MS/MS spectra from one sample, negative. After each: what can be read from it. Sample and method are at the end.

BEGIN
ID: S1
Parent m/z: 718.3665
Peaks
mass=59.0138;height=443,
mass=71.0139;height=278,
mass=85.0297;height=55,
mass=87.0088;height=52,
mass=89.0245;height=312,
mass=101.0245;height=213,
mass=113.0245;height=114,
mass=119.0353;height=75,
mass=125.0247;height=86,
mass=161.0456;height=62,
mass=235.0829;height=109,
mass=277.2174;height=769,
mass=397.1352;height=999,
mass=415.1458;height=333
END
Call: Ranked ion formulas (unconfirmed): C34H56NO15- (95% of fragment height). Under C34H56NO15-: main product ions: 415.1458 C15H27O13-, 397.1352 C15H25O12-, 277.2174 C18H29O2-, 235.0829 C9H15O7-, 161.0456 C6H9O5-, 125.0247 C6H5O3-, 119.0353 C4H7O4-, 113.0245 C5H5O3-, 101.0245 C4H5O3-, 89.0245 C3H5O3-, 87.0088 C3H3O3-, 85.0297 C4H5O2-, 71.0139 C3H3O2-, 59.0138 C2H3O2-. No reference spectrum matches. Collision energy 27.5.

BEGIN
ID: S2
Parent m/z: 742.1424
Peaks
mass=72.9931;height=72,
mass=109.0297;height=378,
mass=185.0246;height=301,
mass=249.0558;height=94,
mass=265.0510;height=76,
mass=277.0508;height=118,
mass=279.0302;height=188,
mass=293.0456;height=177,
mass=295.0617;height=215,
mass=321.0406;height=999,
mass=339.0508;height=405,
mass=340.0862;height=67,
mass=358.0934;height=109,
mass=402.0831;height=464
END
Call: By mass alone: 109.0297 C6H5O2-, 72.9931 C2HO3-. Formula: undetermined. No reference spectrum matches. Collision energy 27.5.

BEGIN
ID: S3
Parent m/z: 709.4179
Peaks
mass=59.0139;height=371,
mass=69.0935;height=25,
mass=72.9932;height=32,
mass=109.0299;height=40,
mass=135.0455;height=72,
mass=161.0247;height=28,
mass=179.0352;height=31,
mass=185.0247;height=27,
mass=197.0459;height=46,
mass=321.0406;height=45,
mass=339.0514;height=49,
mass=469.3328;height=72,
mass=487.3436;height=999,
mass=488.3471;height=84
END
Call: Tentatively Rosamultin, CC1CCC2(C(=O)OC3OC(CO)C(O)C(O)C3O)CCC3(C)C(=CCC4C5(C)CC(O)C(O)C(C)(C)C5CCC43C)C2C1(C)O or a related isomer (C36H58O10, [M+CH3COO]-). Class: Prenol lipids. Estimated probability 0.63. Collision energy 27.5.
Annotated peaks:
  m/z 59.0139 C2H3O2-
  m/z 109.0299 C6H5O2-
  m/z 135.0455 C8H7O2-
  m/z 197.0459 C9H9O5-
  m/z 339.0514 C18H11O7-
  m/z 469.3328 C30H45O4-
  m/z 487.3436 C30H47O5-
Candidates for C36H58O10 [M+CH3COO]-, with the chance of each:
  0.19 Pedunculoside, CC1CCC2(C(=O)OC3OC(CO)C(O)C(O)C3O)CCC3(C)C(=CCC4C5(C)CCC(O)C(C)(CO)C5CCC43C)C2C1(C)O
  0.17 Arjunglucoside II, CC1(C)CCC2(C(=O)OC3OC(CO)C(O)C(O)C3O)CCC3(C)C(=CCC4C5(C)CC(O)C(O)C(C)(CO)C5CCC43C)C2C1
  0.09 Rosamultin, CC1CCC2(C(=O)OC3OC(CO)C(O)C(O)C3O)CCC3(C)C(=CCC4C5(C)CC(O)C(O)C(C)(C)C5CCC43C)C2C1(C)O
  0.06 CC1(C)CCC2(C(=O)OC3OC(CO)C(O)C(O)C3O)CCC3(C)C(=CCC4C5(C)CC(O)C(O)C(C)(C)C5CCC43C)C2C1O
  0.03 CC1(C)CCC2(C(=O)OC3OC(CO)C(O)C(O)C3O)CCC3(C)C(=CCC4C5(C)CCC(O)C(C)(CO)C5CCC43C)C2C1O
  0.46 none of these

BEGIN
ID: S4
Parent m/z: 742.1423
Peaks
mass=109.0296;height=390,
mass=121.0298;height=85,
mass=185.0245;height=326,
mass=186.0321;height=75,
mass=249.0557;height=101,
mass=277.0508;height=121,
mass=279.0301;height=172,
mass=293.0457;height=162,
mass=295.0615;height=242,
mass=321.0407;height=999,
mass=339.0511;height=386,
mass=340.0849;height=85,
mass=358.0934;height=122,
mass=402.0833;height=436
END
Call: By mass alone: 109.0296 C6H5O2-. Ranked ion formulas (unconfirmed): C37H28NO16- (96% of fragment height). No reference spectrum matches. Collision energy 27.5.

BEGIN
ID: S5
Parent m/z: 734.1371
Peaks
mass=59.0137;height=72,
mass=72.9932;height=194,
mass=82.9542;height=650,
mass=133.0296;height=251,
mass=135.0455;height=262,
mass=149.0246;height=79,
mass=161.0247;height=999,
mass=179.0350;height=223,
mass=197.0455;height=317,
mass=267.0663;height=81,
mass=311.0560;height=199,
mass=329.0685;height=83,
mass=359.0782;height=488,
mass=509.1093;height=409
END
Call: By mass alone: 72.9932 C2HO3-, 59.0137 C2H3O2-. Formula: undetermined. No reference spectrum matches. Collision energy 27.5.

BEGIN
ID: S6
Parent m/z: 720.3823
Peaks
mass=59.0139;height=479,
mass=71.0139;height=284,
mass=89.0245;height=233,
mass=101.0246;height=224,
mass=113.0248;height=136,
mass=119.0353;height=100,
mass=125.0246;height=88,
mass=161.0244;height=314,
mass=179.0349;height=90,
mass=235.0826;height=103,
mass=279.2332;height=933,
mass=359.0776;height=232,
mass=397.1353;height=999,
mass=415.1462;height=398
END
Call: By mass alone: 125.0246 C6H5O3-, 119.0353 C4H7O4-, 113.0248 C5H5O3-, 101.0246 C4H5O3-, 89.0245 C3H5O3-, 71.0139 C3H3O2-, 59.0139 C2H3O2-. Formula: undetermined. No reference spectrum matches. Collision energy 27.5.

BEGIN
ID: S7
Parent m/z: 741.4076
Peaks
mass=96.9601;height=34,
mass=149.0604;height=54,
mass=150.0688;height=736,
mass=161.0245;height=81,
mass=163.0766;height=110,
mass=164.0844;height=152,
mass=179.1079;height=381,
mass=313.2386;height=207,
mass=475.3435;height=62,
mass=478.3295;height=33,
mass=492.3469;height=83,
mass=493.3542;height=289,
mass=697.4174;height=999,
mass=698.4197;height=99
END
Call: Precursor loses CO2 to 697.4174. Ranked ion formulas (unconfirmed): C38H61O14- (89% of fragment height). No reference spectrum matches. Collision energy 27.5.

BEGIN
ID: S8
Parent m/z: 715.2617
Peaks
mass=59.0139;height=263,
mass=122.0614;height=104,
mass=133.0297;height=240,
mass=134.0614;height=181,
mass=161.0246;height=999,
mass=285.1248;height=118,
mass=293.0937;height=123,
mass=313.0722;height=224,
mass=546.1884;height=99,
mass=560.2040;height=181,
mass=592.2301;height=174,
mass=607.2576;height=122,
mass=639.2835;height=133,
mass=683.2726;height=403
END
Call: By mass alone: 122.0614 C7H8NO-, 59.0139 C2H3O2-. Ranked ion formulas (unconfirmed): C37H39N4O11- (100% of fragment height). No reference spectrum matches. Collision energy 27.5.

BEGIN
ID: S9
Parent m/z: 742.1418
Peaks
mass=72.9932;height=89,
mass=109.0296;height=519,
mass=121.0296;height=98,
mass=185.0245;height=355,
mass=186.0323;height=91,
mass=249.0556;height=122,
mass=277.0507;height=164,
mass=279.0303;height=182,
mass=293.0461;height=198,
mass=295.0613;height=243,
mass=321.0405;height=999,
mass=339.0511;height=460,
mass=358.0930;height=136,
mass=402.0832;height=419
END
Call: By mass alone: 109.0296 C6H5O2-, 72.9932 C2HO3-. Ranked ion formulas (unconfirmed): C37H28NO16- (97% of fragment height). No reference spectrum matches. Collision energy 27.5.

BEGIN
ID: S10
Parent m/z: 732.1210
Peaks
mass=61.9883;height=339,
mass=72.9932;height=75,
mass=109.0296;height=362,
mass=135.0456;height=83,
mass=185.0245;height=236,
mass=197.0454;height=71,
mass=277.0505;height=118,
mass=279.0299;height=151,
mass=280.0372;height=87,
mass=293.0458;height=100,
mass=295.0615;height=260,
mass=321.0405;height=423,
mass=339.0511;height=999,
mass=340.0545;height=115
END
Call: By mass alone: 109.0296 C6H5O2-, 72.9932 C2HO3-. Formula: undetermined. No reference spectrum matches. Collision energy 27.5.

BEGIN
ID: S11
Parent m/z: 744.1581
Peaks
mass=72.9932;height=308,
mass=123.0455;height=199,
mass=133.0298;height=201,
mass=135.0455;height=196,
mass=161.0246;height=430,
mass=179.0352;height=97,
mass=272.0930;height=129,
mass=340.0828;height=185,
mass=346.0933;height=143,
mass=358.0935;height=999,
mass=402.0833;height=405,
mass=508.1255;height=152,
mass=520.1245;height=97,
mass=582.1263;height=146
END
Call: By mass alone: 123.0455 C7H7O2-, 72.9932 C2HO3-. Ranked ion formulas (unconfirmed): C37H30NO16- (100% of fragment height). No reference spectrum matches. Collision energy 27.5.

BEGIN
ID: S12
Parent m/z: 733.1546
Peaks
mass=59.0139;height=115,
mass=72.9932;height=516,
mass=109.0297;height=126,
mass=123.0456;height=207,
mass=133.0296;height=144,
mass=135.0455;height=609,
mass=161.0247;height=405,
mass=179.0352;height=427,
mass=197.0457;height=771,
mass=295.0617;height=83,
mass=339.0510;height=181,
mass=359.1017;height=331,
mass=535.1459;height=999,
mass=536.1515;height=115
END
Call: By mass alone: 123.0456 C7H7O2-, 109.0297 C6H5O2-, 72.9932 C2HO3-, 59.0139 C2H3O2-. Formula: undetermined. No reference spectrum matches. Collision energy 27.5.

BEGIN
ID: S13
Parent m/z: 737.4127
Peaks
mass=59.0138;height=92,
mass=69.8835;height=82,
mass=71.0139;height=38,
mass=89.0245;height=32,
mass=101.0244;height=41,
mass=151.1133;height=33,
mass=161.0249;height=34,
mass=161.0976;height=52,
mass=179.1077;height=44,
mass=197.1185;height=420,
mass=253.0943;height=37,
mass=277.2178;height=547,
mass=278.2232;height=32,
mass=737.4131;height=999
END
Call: C39H61O13-; most likely C39H62O13 as [M-H]-. No structure assigned. Estimated probability 0.75. Collision energy 27.5.
Annotated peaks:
  m/z 59.0138 C2H3O2-
  m/z 71.0139 C3H3O2-
  m/z 89.0245 C3H5O3-
  m/z 101.0244 C4H5O3-
  m/z 151.1133 C10H15O-
  m/z 161.0249 C9H5O3-
  m/z 161.0976 C11H13O-
  m/z 179.1077 C11H15O2-
  m/z 197.1185 C11H17O3-
  m/z 277.2178 C18H29O2-
  m/z 737.4131 C39H61O13- (precursor)

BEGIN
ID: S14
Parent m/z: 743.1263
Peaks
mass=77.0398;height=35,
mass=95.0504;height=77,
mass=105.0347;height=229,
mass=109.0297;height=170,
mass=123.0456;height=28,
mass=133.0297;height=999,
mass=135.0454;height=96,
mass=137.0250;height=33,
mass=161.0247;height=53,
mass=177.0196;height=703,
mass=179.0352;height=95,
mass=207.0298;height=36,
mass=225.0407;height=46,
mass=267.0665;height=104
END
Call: Best ion formula, uncertain: C37H27O17-. Estimated probability 0.73. Collision energy 27.5.
Annotated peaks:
  m/z 95.0504 C6H7O-
  m/z 105.0347 C7H5O-
  m/z 109.0297 C6H5O2-
  m/z 133.0297 C8H5O2-
  m/z 135.0454 C8H7O2-
  m/z 161.0247 C9H5O3-
  m/z 177.0196 C9H5O4-
  m/z 179.0352 C9H7O4-
  m/z 225.0407 C10H9O6-
  m/z 267.0665 C16H11O4-

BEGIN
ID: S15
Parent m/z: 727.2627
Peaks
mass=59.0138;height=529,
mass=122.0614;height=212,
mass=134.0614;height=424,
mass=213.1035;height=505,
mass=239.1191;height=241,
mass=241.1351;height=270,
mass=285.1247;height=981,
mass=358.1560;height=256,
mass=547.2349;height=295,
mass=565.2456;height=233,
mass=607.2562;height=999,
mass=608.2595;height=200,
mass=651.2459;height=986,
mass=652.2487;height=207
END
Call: The ion is C38H39N4O11-. Estimated probability 0.94. Collision energy 27.5.
Annotated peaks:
  m/z 59.0138 C2H3O2-
  m/z 122.0614 C7H8NO-
  m/z 134.0614 C8H8NO-
  m/z 213.1035 C13H13N2O-
  m/z 239.1191 C15H15N2O-
  m/z 241.1351 C15H17N2O-
  m/z 285.1247 C16H17N2O3-
  m/z 358.1560 C22H20N3O2-
  m/z 651.2459 C36H35N4O8- loss of C2H4O3

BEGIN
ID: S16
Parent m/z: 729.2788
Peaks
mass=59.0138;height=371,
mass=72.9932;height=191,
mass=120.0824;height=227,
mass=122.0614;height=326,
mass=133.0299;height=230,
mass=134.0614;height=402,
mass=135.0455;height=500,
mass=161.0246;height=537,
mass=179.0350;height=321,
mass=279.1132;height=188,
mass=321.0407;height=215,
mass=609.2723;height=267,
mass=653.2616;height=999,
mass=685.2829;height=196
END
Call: C38H41N4O11-; most likely C38H42N4O11 as [M-H]-. No structure assigned. Class: Tetrapyrroles and derivatives. Estimated probability 0.87. Collision energy 27.5.
Annotated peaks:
  m/z 59.0138 C2H3O2-
  m/z 72.9932 C2HO3-
  m/z 120.0824 C8H10N-
  m/z 122.0614 C7H8NO-
  m/z 133.0299 C8H5O2-
  m/z 134.0614 C8H8NO-
  m/z 135.0455 C8H7O2-
  m/z 161.0246 C9H5O3-
  m/z 179.0350 C9H7O4-
  m/z 653.2616 C36H37N4O8- loss of C2H4O3
Candidates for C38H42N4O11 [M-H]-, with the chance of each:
  0.09 C=CC1=C(C)C(Cc2[nH]c(C3c4[nH]c(Cc5[nH]c(C=O)c(C)c5CCOC(=O)CC(=O)O)c(C)c4C(=O)C3C(=O)OC)c(CCC(=O)O)c2C)NC1=O (in silico)
  0.04 COC(=O)C1C(=O)c2c([nH]c(Cc3[nH]c(C=O)c(C)c3CCOC(C)=O)c2C)C1c1[nH]c(CC2NC(=O)C(C=CC(=O)O)=C2C)c(C)c1CCC(=O)O (in silico)
  0.87 none of these

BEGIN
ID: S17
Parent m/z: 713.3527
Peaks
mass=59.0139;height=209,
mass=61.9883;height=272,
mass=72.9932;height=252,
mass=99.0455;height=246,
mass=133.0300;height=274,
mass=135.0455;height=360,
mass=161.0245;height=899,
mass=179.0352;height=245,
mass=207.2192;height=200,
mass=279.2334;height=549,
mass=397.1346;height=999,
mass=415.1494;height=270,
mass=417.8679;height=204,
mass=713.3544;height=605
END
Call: By mass alone: 99.0455 C5H7O2-, 72.9932 C2HO3-, 59.0139 C2H3O2-. Formula: undetermined. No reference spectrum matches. Collision energy 27.5.

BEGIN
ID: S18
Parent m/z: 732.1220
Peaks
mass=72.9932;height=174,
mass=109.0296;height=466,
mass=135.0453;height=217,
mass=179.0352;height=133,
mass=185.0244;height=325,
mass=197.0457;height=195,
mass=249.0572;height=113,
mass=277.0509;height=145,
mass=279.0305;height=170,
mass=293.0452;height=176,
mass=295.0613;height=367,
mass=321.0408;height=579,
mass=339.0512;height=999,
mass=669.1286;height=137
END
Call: By mass alone: 109.0296 C6H5O2-, 72.9932 C2HO3-. Ranked ion formulas (unconfirmed): C23H30N3O24- (97% of fragment height). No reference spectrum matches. Collision energy 27.5.

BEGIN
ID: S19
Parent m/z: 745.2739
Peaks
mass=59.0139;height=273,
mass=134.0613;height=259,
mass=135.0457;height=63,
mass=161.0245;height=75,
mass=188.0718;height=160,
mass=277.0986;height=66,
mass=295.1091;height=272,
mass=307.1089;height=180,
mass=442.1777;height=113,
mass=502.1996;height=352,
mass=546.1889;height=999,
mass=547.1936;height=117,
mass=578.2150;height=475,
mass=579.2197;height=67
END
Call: By mass alone: 59.0139 C2H3O2-. Formula: undetermined. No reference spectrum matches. Collision energy 27.5.

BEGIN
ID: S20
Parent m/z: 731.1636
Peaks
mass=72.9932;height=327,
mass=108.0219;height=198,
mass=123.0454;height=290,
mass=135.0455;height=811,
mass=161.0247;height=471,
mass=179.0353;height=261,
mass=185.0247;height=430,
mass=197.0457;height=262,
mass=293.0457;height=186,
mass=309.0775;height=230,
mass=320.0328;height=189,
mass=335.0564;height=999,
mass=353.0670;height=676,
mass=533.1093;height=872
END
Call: C37H31O16-; most likely C37H32O16 as [M-H]-. No structure assigned. Estimated probability 0.96. Collision energy 27.5.
Annotated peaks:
  m/z 72.9932 C2HO3-
  m/z 108.0219 C6H4O2-•
  m/z 123.0454 C7H7O2-
  m/z 135.0455 C8H7O2-
  m/z 161.0247 C9H5O3-
  m/z 179.0353 C9H7O4-
  m/z 197.0457 C9H9O5-
  m/z 293.0457 C17H9O5-
  m/z 309.0775 C18H13O5-
  m/z 335.0564 C19H11O6-
  m/z 353.0670 C19H13O7-
  m/z 533.1093 C28H21O11-
Candidates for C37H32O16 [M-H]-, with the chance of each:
  0.10 COc1cc(C2Oc3c(O)ccc(C=CC(=O)OC(Cc4ccc(O)c(O)c4)C(=O)O)c3C2C(=O)OC(Cc2ccc(O)c(O)c2)C(=O)O)ccc1O
  0.90 none of these

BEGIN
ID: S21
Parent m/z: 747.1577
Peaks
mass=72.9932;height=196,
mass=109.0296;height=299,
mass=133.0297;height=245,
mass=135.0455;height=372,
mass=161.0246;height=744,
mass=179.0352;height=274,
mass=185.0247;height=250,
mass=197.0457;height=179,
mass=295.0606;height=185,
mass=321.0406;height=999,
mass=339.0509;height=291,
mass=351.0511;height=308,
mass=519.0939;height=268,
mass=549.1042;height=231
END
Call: Tentatively COC(=O)C(Cc1cc(O)c(O)c(O)c1)OC(=O)C=Cc1ccc(O)c2c1C(C(=O)OC(Cc1ccc(O)c(O)c1)C(=O)O)C(c1ccc(O)c(O)c1)O2 or a related isomer (C37H32O17, [M-H]-). Estimated probability 0.51. Collision energy 27.5.
Annotated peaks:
  m/z 72.9932 C2HO3-
  m/z 109.0296 C6H5O2-
  m/z 133.0297 C8H5O2-
  m/z 135.0455 C8H7O2-
  m/z 161.0246 C9H5O3-
  m/z 179.0352 C9H7O4-
  m/z 197.0457 C9H9O5-
  m/z 295.0606 C17H11O5-
  m/z 339.0509 C18H11O7-
  m/z 351.0511 C19H11O7-
  m/z 519.0939 C27H19O11-
  m/z 549.1042 C28H21O12-

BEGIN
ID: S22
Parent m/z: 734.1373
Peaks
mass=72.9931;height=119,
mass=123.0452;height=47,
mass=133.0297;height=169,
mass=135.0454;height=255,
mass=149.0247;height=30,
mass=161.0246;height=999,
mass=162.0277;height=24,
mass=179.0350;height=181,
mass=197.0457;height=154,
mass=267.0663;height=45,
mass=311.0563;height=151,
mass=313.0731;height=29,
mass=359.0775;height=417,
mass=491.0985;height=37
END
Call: By mass alone: 72.9931 C2HO3-. Ranked ion formulas (unconfirmed): C35H28NO17- (97% of fragment height); C23H32N3O24- (97% of fragment height). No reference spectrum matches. Collision energy 27.5.

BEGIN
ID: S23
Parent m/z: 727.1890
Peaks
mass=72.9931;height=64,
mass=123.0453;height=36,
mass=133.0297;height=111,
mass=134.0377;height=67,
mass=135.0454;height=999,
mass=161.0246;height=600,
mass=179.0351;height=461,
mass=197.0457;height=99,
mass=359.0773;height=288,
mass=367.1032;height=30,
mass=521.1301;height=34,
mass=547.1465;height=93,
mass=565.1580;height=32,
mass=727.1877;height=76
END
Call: Ranked ion formulas (unconfirmed): C35H35O17- (96% of fragment height); C23H39N2O24- (97% of fragment height). If right, neutral C35H36O17, [M-H]-. Under C35H35O17-: peaks explained: 547.1465 C26H27O13-, 359.0773 C18H15O8-, 197.0457 C9H9O5-, 179.0351 C9H7O4-, 161.0246 C9H5O3-, 135.0454 C8H7O2-, 133.0297 C8H5O2-, 72.9931 C2HO3-. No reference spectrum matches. Collision energy 27.5.

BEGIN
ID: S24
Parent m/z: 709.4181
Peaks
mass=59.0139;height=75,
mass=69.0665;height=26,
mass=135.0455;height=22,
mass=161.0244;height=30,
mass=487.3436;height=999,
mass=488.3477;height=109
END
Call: Tentatively Rosamultin, CC1CCC2(C(=O)OC3OC(CO)C(O)C(O)C3O)CCC3(C)C(=CCC4C5(C)CC(O)C(O)C(C)(C)C5CCC43C)C2C1(C)O or a related isomer (C36H58O10, [M+CH3COO]-). Class: Prenol lipids. Estimated probability 0.65. Collision energy 27.5.
Annotated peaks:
  m/z 59.0139 C2H3O2-
  m/z 487.3436 C30H47O5-
Candidates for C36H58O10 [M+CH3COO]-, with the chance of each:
  0.19 Pedunculoside, CC1CCC2(C(=O)OC3OC(CO)C(O)C(O)C3O)CCC3(C)C(=CCC4C5(C)CCC(O)C(C)(CO)C5CCC43C)C2C1(C)O
  0.17 Arjunglucoside II, CC1(C)CCC2(C(=O)OC3OC(CO)C(O)C(O)C3O)CCC3(C)C(=CCC4C5(C)CC(O)C(O)C(C)(CO)C5CCC43C)C2C1
  0.09 Rosamultin, CC1CCC2(C(=O)OC3OC(CO)C(O)C(O)C3O)CCC3(C)C(=CCC4C5(C)CC(O)C(O)C(C)(C)C5CCC43C)C2C1(C)O
  0.06 CC1(C)CCC2(C(=O)OC3OC(CO)C(O)C(O)C3O)CCC3(C)C(=CCC4C5(C)CC(O)C(O)C(C)(C)C5CCC43C)C2C1O
  0.03 CC1(C)CCC2(C(=O)OC3OC(CO)C(O)C(O)C3O)CCC3(C)C(=CCC4C5(C)CCC(O)C(C)(CO)C5CCC43C)C2C1O
  0.46 none of these

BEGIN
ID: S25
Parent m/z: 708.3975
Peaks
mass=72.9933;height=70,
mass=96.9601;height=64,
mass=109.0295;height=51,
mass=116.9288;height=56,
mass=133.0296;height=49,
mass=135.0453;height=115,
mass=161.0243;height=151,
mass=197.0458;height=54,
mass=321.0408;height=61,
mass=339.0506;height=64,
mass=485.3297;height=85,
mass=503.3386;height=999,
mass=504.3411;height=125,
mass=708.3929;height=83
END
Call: By mass alone: 109.0295 C6H5O2-, 72.9933 C2HO3-. Formula: undetermined. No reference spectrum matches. Collision energy 27.5.

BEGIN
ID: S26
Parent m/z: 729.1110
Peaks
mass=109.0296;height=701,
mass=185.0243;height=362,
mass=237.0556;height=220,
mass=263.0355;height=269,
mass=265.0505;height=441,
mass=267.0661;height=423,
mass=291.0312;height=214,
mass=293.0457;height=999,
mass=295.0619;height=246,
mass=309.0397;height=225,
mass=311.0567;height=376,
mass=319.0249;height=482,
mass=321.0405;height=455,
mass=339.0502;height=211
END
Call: By mass alone: 109.0296 C6H5O2-. Formula: undetermined. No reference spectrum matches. Collision energy 27.5.

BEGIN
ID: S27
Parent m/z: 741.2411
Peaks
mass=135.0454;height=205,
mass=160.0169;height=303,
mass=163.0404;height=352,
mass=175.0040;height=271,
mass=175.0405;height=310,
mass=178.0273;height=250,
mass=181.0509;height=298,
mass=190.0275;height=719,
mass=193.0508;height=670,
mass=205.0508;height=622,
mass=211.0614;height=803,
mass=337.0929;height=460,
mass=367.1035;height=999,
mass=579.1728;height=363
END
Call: Ranked ion formulas (unconfirmed): C37H41O16- (100% of fragment height). If right, neutral C37H42O16, [M-H]-. Under C37H41O16-: assigned ions: 579.1728 C27H31O14-, 367.1035 C17H19O9-, 337.0929 C16H17O8-, 211.0614 C10H11O5-, 205.0508 C11H9O4-, 193.0508 C10H9O4-, 181.0509 C9H9O4-, 175.0405 C10H7O3-, 163.0404 C9H7O3-, 135.0454 C8H7O2-. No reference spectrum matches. Collision energy 27.5.

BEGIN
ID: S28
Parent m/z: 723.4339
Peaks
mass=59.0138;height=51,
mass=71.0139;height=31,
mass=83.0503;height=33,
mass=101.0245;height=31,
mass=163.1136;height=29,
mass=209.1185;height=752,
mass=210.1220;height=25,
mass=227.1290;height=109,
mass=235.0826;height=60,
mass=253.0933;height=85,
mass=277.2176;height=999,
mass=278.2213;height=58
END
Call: By mass alone: 59.0138 C2H3O2-. Ranked ion formulas (unconfirmed): C39H63O12- (92% of fragment height). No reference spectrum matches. Collision energy 27.5.

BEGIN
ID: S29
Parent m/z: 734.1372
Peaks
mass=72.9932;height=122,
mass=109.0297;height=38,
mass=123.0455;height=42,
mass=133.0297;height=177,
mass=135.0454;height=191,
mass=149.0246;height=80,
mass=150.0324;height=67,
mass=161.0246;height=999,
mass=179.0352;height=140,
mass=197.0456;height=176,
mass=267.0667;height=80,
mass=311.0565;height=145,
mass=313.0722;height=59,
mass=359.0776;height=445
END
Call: By mass alone: 72.9932 C2HO3-. Ranked ion formulas (unconfirmed): C35H28NO17- (96% of fragment height). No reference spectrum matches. Collision energy 27.5.
